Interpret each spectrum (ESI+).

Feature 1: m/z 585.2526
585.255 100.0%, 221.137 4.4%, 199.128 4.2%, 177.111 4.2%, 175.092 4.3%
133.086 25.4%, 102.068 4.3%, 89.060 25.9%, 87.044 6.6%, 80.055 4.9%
Best ion formula, uncertain: C26H42NaO13+. Observed at 160 s.
Peak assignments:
- 87.044 C4H7O2+
- 89.060 C4H9O2+
- 133.086 C6H13O3+
- 221.137 C10H21O5+
- 585.255 precursor

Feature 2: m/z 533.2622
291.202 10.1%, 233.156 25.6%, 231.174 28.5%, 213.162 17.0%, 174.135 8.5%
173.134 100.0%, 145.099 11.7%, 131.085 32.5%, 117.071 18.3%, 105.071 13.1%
Small ions: 131.085 C10H11+. Formula: undetermined. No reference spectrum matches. Observed at 201 s.

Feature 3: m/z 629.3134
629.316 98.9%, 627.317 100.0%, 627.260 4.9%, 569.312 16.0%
Best ion formula, uncertain: C26H54KO14+. Another ion of the same compound would help confirm this. Observed at 137 s.

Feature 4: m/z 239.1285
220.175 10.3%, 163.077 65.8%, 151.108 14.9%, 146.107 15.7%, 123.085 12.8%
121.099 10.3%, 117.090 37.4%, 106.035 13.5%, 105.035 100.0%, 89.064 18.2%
Composition C13H19O4+; not identified further. This scan alone may not settle the call. Observed at 178 s.

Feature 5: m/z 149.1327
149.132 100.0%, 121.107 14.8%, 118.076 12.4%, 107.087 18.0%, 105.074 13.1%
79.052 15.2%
Best ion formula, uncertain: C11H17+. This scan alone may not settle the call. Observed at 210 s.

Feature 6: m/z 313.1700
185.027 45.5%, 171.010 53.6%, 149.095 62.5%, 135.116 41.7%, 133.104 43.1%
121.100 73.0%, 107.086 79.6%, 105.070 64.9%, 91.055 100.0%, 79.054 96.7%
Small ions: 135.116 C10H15+, 107.086 C8H11+, 105.070 C8H9+, 91.055 C7H7+, 79.054 C6H7+. Tentative formulas, best first: C14H25N4O2S+, score 0.09. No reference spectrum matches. Observed at 209 s.

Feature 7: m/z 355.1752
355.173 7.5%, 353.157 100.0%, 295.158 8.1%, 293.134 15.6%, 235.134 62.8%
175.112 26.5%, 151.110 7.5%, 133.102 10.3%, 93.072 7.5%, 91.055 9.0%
Likely formula C18H26O7 ([M+H]+, ion C18H27O7+). Observed at 175 s.

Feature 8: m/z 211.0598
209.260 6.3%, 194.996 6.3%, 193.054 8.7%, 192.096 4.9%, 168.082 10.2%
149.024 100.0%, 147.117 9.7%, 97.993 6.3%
Best ion formula, uncertain: C10H11O5+. Observed at 100 s.
Possible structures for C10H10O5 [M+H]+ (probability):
- O=C(O)c1ccccc1C(=O)OCCO, p=19%
- 4-[(2-hydroxyethoxy)carbonyl]benzoic acid, O=C(O)c1ccc(C(=O)OCCO)cc1, p=7%
- something else, p=74%
Peak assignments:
- 149.024 C8H5O3+ (C2H6O2 lost)

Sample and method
Organism or sample type: Homo sapiens
MS platform: maXis
Preparation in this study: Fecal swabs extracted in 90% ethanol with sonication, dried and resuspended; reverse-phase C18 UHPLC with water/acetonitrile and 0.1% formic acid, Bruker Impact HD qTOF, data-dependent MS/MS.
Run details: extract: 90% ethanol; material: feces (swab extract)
Study: AMG 500 09202016
